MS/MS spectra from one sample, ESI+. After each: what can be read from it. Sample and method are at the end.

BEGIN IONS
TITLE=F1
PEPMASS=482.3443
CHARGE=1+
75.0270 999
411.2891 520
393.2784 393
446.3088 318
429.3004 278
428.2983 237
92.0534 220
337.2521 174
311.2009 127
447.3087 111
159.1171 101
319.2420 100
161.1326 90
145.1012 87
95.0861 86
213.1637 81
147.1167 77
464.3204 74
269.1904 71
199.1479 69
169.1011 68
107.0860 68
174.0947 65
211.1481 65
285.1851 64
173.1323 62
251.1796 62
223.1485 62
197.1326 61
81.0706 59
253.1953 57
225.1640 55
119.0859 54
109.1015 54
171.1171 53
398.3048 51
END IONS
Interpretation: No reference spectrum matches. No confident formula. Neutral losses: H2O + NH3 to 447.3087. Small ions: 173.1323 C13H17+, 171.1171 C13H15+, 169.1011 C13H13+, 161.1326 C12H17+, 159.1171 C12H15+, 147.1167 C11H15+, 145.1012 C11H13+, 119.0859 C9H11+, 109.1015 C8H13+, 107.0860 C8H11+, 95.0861 C7H11+, 81.0706 C6H9+. Elutes at 7.0 min.

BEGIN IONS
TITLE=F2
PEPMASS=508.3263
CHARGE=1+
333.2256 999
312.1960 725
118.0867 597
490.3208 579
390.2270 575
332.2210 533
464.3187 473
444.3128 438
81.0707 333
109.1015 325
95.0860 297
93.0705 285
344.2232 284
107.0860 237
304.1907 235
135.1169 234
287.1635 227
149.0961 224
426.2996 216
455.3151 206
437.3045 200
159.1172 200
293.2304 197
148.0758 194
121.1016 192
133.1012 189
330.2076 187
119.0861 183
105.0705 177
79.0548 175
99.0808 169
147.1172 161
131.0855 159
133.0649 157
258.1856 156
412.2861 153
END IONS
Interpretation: Tentative composition C28H46NO7+. (p = 0.57). Elutes at 7.0 min.
Fragment ions: m/z 79.0548 C6H7+; m/z 81.0707 C6H9+; m/z 93.0705 C7H9+; m/z 95.0860 C7H11+; m/z 99.0808 C6H11O+; m/z 105.0705 C8H9+; m/z 107.0860 C8H11+; m/z 109.1015 C8H13+; m/z 118.0867 C5H12NO2+; m/z 119.0861 C9H11+; m/z 121.1016 C9H13+; m/z 131.0855 C10H11+; m/z 133.0649 C9H9O+; m/z 133.1012 C10H13+; m/z 135.1169 C10H15+; m/z 147.1172 C11H15+; m/z 148.0758 C9H10NO+; m/z 149.0961 C10H13O+; m/z 159.1172 C12H15+; m/z 258.1856 C17H24NO+; m/z 287.1635 C18H23O3+; m/z 304.1907 C18H26NO3+; m/z 330.2076 C20H28NO3+; m/z 332.2210 C20H30NO3+; m/z 344.2232 C21H30NO3+; m/z 390.2270 C22H32NO5+; m/z 412.2861 C26H38NO3+ loss of C2H8O4; m/z 426.2996 C27H40NO3+ loss of CH6O4; m/z 444.3128 C27H42NO4+ loss of CH2O2 + H2O

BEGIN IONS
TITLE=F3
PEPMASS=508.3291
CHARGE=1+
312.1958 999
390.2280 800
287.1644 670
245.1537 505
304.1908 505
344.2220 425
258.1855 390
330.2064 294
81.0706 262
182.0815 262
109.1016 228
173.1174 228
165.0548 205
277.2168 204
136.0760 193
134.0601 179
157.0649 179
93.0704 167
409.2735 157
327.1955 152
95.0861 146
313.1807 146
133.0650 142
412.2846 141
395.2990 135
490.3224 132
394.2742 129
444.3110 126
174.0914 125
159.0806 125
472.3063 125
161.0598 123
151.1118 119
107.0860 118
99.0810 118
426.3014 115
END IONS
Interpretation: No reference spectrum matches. No confident formula. Small ions: 151.1118 C10H15O+, 136.0760 C8H10NO+, 109.1016 C8H13+, 107.0860 C8H11+, 99.0810 C6H11O+, 95.0861 C7H11+, 93.0704 C7H9+, 81.0706 C6H9+. Elutes at 7.0 min.

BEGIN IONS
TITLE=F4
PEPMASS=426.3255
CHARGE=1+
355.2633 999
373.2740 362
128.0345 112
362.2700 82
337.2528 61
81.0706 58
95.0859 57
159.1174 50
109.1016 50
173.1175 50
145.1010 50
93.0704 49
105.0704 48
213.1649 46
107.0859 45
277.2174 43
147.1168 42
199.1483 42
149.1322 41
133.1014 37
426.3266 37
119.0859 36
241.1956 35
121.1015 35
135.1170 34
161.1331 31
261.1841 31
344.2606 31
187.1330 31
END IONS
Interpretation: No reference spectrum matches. No confident formula. Small ions: 173.1175 C9H17O3+, 159.1174 C12H15+, 128.0345 C5H6NO3+, 109.1016 C8H13+, 95.0859 C7H11+, 81.0706 C6H9+. Elutes at 7.0 min.

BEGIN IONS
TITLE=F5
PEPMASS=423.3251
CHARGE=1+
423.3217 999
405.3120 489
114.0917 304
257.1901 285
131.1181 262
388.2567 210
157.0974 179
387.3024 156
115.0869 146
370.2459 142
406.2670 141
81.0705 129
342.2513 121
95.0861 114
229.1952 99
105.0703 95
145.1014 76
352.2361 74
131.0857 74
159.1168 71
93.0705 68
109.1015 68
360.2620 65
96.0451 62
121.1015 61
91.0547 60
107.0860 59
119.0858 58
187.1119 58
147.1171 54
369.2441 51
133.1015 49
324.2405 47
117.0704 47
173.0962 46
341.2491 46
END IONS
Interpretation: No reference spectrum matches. No confident formula. Small ions: 159.1168 C12H15+, 157.0974 C7H13N2O2+, 147.1171 C11H15+, 145.1014 C11H13+, 133.1015 C10H13+, 131.1181 C6H15N2O+, 131.0857 C10H11+, 121.1015 C9H13+, 119.0858 C9H11+, 117.0704 C9H9+, 115.0869 C5H11N2O+, 114.0917 C6H12NO+, 109.1015 C8H13+, 107.0860 C8H11+, 105.0703 C8H9+, 96.0451 C5H6NO+, 95.0861 C7H11+, 93.0705 C7H9+, 91.0547 C7H7+, 81.0705 C6H9+. Elutes at 7.1 min.

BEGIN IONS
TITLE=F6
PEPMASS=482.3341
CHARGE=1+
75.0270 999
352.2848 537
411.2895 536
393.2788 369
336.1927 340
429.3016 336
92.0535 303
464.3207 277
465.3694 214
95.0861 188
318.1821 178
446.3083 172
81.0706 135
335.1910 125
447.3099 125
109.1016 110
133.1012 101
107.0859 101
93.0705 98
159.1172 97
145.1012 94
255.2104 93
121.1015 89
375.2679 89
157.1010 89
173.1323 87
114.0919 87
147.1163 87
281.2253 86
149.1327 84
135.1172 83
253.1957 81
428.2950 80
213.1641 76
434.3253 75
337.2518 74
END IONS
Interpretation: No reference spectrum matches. No confident formula. Small ions: 173.1323 C13H17+, 159.1172 C12H15+, 157.1010 C12H13+, 149.1327 C11H17+, 145.1012 C11H13+, 135.1172 C10H15+, 133.1012 C10H13+, 121.1015 C9H13+, 114.0919 C6H12NO+, 109.1016 C8H13+, 107.0859 C8H11+, 95.0861 C7H11+, 93.0705 C7H9+, 81.0706 C6H9+. Elutes at 7.2 min.

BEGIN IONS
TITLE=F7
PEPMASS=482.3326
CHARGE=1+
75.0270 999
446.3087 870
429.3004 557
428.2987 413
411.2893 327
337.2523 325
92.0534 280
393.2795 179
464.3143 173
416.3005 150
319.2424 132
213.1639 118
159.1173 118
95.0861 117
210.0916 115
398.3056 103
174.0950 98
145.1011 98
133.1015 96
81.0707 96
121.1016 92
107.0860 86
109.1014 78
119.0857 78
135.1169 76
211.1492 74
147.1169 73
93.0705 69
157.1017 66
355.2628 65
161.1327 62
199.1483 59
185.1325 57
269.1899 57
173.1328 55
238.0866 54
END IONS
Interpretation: [M+H]+ of C27H47NO4S; best candidate, uncertain: CSCCNC(=O)CCC(C)C1CCC2C3C(O)C(O)C4CC(O)CCC4(C)C3CCC12C. Likely class: Steroids and steroid derivatives. (p = 0.54). Elutes at 7.4 min.
Structure candidates for C27H47NO4S [M+H]+, most likely first: CSCCNC(=O)CCC(C)C1CCC2C3C(O)C(O)C4CC(O)CCC4(C)C3CCC12C: 0.54; CSCCNC(=O)CCC(C)C1CCC2C3C(O)CC4CC(O)CCC4(C)C3CC(O)C12C: 0.17; something else: 0.29
Fragment ions: m/z 75.0270 C3H7S+; m/z 81.0707 C6H9+; m/z 92.0534 C3H10NS+; m/z 93.0705 C7H9+; m/z 95.0861 C7H11+; m/z 107.0860 C8H11+; m/z 109.1014 C8H13+; m/z 119.0857 C9H11+; m/z 121.1016 C9H13+; m/z 133.1015 C10H13+; m/z 135.1169 C10H15+; m/z 145.1011 C11H13+; m/z 147.1169 C11H15+; m/z 157.1017 C12H13+; m/z 159.1173 C12H15+; m/z 161.1327 C12H17+; m/z 173.1328 C13H17+; m/z 174.0950 C8H16NOS+; m/z 185.1325 C14H17+; m/z 199.1483 C15H19+; m/z 210.0916 C14H12NO+; m/z 211.1492 C16H19+; m/z 213.1639 C16H21+; m/z 319.2424 C24H31+; m/z 337.2523 C24H33O+; m/z 355.2628 C24H35O2+; m/z 398.3056 C26H40NO2+ loss of CH8O2S; m/z 416.3005 C26H42NOS+ loss of CH6O3; m/z 428.2987 C27H42NOS+ loss of 3 H2O; m/z 446.3087 C27H44NO2S+ loss of 2 H2O

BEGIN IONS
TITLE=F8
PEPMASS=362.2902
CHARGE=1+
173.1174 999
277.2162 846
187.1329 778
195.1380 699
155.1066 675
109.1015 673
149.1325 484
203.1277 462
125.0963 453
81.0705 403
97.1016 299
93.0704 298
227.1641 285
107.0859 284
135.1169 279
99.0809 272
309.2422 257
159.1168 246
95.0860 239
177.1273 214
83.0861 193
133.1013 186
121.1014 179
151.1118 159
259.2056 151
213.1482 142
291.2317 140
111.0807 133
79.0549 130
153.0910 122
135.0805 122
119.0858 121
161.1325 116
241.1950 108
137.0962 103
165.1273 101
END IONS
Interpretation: C19H40NO5+; most likely C19H36O5 as [M+NH4]+. No structure assigned. Likely class: Fatty Acyls. (p = 0.96). Elutes at 7.6 min.
Fragment ions: m/z 79.0549 C6H7+; m/z 81.0705 C6H9+; m/z 83.0861 C6H11+; m/z 93.0704 C7H9+; m/z 95.0860 C7H11+; m/z 97.1016 C7H13+; m/z 99.0809 C6H11O+; m/z 107.0859 C8H11+; m/z 109.1015 C8H13+; m/z 111.0807 C7H11O+; m/z 119.0858 C9H11+; m/z 121.1014 C9H13+; m/z 125.0963 C8H13O+; m/z 133.1013 C10H13+; m/z 135.0805 C9H11O+; m/z 135.1169 C10H15+; m/z 137.0962 C9H13O+; m/z 149.1325 C11H17+; m/z 151.1118 C10H15O+; m/z 153.0910 C9H13O2+; m/z 155.1066 C9H15O2+; m/z 159.1168 C12H15+; m/z 161.1325 C12H17+; m/z 165.1273 C11H17O+; m/z 173.1174 C9H17O3+; m/z 177.1273 C12H17O+; m/z 187.1329 C10H19O3+; m/z 195.1380 C12H19O2+; m/z 203.1277 C10H19O4+; m/z 259.2056 C18H27O+; m/z 277.2162 C18H29O2+ loss of CH11NO3; m/z 291.2317 C19H31O2+ loss of H9NO3; m/z 309.2422 C19H33O3+ loss of 2 H2O + NH3

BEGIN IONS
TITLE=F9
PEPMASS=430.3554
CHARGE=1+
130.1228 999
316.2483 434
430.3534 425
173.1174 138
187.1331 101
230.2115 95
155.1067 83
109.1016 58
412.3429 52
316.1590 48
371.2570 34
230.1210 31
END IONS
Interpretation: Tentative composition C24H48NO5+. (p = 0.53). Elutes at 7.6 min.
Fragment ions: m/z 109.1016 C8H13+; m/z 130.1228 C7H16NO+; m/z 155.1067 C9H15O2+; m/z 173.1174 C9H17O3+; m/z 187.1331 C10H19O3+; m/z 230.2115 C13H28NO2+; m/z 316.2483 C17H34NO4+; m/z 412.3429 C24H46NO4+ loss of H2O; m/z 430.3534 C24H48NO5+ (precursor)

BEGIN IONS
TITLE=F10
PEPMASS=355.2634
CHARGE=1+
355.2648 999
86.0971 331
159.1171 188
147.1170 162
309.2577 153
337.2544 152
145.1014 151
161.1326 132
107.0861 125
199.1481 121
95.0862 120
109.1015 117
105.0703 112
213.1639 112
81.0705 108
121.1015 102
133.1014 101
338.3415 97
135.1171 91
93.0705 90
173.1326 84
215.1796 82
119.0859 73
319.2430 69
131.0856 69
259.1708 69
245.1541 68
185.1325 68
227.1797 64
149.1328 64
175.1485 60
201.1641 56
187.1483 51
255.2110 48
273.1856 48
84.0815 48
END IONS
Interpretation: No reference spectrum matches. No confident formula. Neutral losses: H2O to 337.2544, 2 H2O to 319.2430, CH2O2 to 309.2577. Small ions: 173.1326 C13H17+, 161.1326 C12H17+, 159.1171 C12H15+, 149.1328 C11H17+, 147.1170 C11H15+, 145.1014 C11H13+, 135.1171 C10H15+, 133.1014 C10H13+, 131.0856 C10H11+, 121.1015 C9H13+, 119.0859 C9H11+, 109.1015 C8H13+, 107.0861 C8H11+, 105.0703 C8H9+, 95.0862 C7H11+, 93.0705 C7H9+, 86.0971 C5H12N+, 84.0815 C5H10N+, 81.0705 C6H9+. Elutes at 7.7 min.

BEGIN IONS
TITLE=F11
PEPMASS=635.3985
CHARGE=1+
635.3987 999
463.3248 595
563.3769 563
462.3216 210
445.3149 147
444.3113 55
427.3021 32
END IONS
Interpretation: C30H60NaO12+; most likely C30H60O12 as [M+Na]+. No structure assigned. Another ion of the same compound would help confirm this. (p = 0.82). Elutes at 7.7 min.
Fragment ions: m/z 427.3021 C22H44NaO6+; m/z 563.3769 C27H56NaO10+ loss of C3H4O2; m/z 635.3987 C30H60NaO12+ (precursor)

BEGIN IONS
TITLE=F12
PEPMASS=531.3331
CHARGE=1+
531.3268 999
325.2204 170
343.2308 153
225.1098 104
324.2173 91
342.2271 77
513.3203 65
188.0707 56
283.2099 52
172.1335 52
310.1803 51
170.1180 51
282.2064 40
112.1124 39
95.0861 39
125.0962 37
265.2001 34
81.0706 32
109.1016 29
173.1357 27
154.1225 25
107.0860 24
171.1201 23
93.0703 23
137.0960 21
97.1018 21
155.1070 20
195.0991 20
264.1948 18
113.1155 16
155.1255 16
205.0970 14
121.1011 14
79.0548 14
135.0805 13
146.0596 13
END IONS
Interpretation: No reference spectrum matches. No confident formula. Small ions: 172.1335 C9H18NO2+, 170.1180 C9H16NO2+, 155.1070 C9H15O2+, 135.0805 C9H11O+, 125.0962 C8H13O+, 121.1011 C9H13+, 112.1124 C7H14N+, 109.1016 C8H13+, 107.0860 C8H11+, 97.1018 C7H13+, 95.0861 C7H11+, 93.0703 C7H9+, 81.0706 C6H9+, 79.0548 C6H7+. Elutes at 7.7 min.

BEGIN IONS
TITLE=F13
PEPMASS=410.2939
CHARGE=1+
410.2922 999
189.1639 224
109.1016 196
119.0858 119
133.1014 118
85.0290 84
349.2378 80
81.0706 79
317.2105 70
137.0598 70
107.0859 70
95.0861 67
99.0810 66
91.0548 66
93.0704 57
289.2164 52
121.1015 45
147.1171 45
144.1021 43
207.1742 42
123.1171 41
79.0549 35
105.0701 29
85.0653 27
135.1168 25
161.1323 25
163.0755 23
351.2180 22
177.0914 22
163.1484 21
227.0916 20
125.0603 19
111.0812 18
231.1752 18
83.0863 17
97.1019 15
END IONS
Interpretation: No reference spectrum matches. Formula candidates: C20H44NO5S+ 0.14. Small ions: 163.1484 C12H19+, 161.1323 C12H17+, 147.1171 C11H15+, 144.1021 C7H14NO2+, 135.1168 C10H15+, 133.1014 C10H13+, 125.0603 C7H9O2+, 123.1171 C9H15+, 121.1015 C9H13+, 119.0858 C9H11+, 111.0812 C7H11O+, 109.1016 C8H13+, 107.0859 C8H11+, 105.0701 C8H9+, 99.0810 C6H11O+, 97.1019 C7H13+, 95.0861 C7H11+, 93.0704 C7H9+, 91.0548 C7H7+, 85.0653 C5H9O+, 85.0290 C4H5O2+, 83.0863 C6H11+, 81.0706 C6H9+, 79.0549 C6H7+. Elutes at 7.8 min.

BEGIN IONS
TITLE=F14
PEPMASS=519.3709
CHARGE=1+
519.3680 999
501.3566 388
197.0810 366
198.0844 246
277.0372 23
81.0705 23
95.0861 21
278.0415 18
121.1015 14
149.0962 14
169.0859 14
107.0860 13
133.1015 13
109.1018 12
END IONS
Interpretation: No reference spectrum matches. No confident formula. Small ions: 95.0861 C7H11+, 81.0705 C6H9+. Elutes at 7.8 min.

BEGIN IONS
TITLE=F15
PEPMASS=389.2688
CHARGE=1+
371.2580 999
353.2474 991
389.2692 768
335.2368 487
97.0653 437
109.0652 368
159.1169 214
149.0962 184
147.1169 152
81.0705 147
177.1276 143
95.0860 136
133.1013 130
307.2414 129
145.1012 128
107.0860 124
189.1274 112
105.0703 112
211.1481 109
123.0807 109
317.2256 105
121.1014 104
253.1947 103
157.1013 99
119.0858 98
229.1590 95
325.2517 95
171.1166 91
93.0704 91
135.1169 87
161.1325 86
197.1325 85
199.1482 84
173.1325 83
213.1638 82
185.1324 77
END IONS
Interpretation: [M+H]+ of C24H36O4; a weak lead is 12beta-Hydroxy-3-oxochol-4-en-24-oic Acid, CC(CCC(=O)O)C1CCC2C3CCC4=CC(=O)CCC4(C)C3CC(O)C12C or something close to it. Likely class: Steroids and steroid derivatives. (p = 0.50). Elutes at 7.8 min.
Structure candidates for C24H36O4 [M+H]+, most likely first: 12beta-Hydroxy-3-oxochol-4-en-24-oic Acid, CC(CCC(=O)O)C1CCC2C3CCC4=CC(=O)CCC4(C)C3CC(O)C12C: 0.34; 6beta-Hydroxy-3-oxochol-4-en-24-oic Acid, CC(CCC(=O)O)C1CCC2C3CC(O)C4=CC(=O)CCC4(C)C3CCC12C: 0.05; something else: 0.61
Fragment ions: m/z 81.0705 C6H9+; m/z 93.0704 C7H9+; m/z 95.0860 C7H11+; m/z 97.0653 C6H9O+; m/z 105.0703 C8H9+; m/z 107.0860 C8H11+; m/z 109.0652 C7H9O+; m/z 119.0858 C9H11+; m/z 121.1014 C9H13+; m/z 123.0807 C8H11O+; m/z 133.1013 C10H13+; m/z 135.1169 C10H15+; m/z 145.1012 C11H13+; m/z 147.1169 C11H15+; m/z 149.0962 C10H13O+; m/z 157.1013 C12H13+; m/z 159.1169 C12H15+; m/z 161.1325 C12H17+; m/z 171.1166 C13H15+; m/z 173.1325 C13H17+; m/z 177.1276 C12H17O+; m/z 185.1324 C14H17+; m/z 189.1274 C13H17O+; m/z 197.1325 C15H17+; m/z 199.1482 C15H19+; m/z 211.1481 C16H19+; m/z 213.1638 C16H21+; m/z 229.1590 C16H21O+; m/z 253.1947 C19H25+; m/z 307.2414 C23H31+ loss of CH6O4; m/z 317.2256 C24H29+ loss of H8O4; m/z 325.2517 C23H33O+ loss of CH2O2 + H2O; m/z 335.2368 C24H31O+ loss of 3 H2O; m/z 353.2474 C24H33O2+ loss of 2 H2O; m/z 371.2580 C24H35O3+ loss of H2O; m/z 389.2692 C24H37O4+ (precursor)

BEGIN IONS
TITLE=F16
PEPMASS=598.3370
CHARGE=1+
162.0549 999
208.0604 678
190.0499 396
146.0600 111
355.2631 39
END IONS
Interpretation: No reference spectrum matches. Formula candidates: C34H48NO8+ 0.78; C27H53NO11P+ 0.11. Assuming C34H48NO8+: peaks explained: 208.0604 C10H10NO4+, 190.0499 C10H8NO3+, 162.0549 C9H8NO2+, 146.0600 C9H8NO+. Elutes at 7.8 min.

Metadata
Organism: Mus musculus
Mass spectrometer: Q Exactive
Preparation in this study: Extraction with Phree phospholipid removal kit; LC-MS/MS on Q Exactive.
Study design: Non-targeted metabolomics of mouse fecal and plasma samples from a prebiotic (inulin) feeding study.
Material: feces
Extract: Phree phospholipid removal kit
Treatment: inulin prebiotic
Project: Plasma and Fecal Samples
